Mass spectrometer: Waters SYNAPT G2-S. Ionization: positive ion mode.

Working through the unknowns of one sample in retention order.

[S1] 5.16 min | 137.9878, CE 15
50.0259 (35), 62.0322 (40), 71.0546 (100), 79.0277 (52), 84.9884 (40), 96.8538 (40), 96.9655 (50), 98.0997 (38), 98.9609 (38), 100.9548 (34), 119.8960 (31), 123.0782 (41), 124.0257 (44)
Likely inorganic or metal-containing ion. This scan alone may not settle the call. Estimated probability 0.78.

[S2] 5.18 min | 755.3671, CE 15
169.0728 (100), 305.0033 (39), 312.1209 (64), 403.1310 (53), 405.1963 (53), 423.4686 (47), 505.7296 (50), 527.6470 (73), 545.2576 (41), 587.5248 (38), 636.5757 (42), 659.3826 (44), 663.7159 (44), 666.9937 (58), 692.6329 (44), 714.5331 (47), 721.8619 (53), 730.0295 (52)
Likely multiply charged ion. Another ion of the same compound would help confirm this. Estimated probability 0.90. The spectrum may be mixed.

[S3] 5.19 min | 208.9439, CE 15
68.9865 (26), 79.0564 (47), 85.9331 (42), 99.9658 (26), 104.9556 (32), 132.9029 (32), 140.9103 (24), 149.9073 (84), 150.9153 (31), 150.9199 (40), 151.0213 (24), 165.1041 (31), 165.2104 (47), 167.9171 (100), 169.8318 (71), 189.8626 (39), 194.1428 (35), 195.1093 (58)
Likely inorganic or metal-containing ion. This scan alone may not settle the call. Estimated probability 0.78.

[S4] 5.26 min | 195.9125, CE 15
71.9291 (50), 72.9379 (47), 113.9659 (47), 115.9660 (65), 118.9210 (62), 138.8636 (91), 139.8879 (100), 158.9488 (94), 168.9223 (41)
Likely inorganic or metal-containing ion. This scan alone may not settle the call. Estimated probability 0.78.

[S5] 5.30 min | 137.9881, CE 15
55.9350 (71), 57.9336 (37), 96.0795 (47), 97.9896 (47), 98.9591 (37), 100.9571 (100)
Likely inorganic or metal-containing ion. This scan alone may not settle the call. Estimated probability 0.74.

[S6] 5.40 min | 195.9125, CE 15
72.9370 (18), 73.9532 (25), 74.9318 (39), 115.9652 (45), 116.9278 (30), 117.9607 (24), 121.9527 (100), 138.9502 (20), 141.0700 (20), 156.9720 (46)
Likely inorganic or metal-containing ion. This scan alone may not settle the call. Estimated probability 0.78.

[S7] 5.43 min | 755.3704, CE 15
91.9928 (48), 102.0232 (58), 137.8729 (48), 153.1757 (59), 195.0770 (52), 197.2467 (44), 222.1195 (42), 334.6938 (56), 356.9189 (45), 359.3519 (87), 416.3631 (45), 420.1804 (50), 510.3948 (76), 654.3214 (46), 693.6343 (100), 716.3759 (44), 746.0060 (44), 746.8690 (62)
Likely multiply charged ion. Another ion of the same compound would help confirm this. Estimated probability 0.90. The spectrum may be mixed.

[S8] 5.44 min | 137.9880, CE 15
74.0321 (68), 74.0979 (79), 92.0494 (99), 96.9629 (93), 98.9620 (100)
Likely inorganic or metal-containing ion. This scan alone may not settle the call. Estimated probability 0.77.
